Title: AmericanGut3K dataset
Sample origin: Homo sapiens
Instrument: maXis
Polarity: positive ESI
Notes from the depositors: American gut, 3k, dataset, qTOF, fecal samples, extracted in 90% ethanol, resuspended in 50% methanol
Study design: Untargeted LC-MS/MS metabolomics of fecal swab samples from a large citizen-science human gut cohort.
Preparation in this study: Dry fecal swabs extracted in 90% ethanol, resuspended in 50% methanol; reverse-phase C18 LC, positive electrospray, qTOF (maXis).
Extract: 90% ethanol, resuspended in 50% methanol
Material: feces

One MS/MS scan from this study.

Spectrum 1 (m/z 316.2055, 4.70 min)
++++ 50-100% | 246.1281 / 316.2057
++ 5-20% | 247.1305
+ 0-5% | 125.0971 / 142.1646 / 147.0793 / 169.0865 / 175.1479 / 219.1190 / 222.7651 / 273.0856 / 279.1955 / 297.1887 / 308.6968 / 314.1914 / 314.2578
C23H26N+; most likely C23H25N as [M+H]+. No structure assigned. (p = 0.82).
Assigned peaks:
  246.1281: C18H16N+ (C5H10 lost)
  316.2057: C23H26N+ precursor
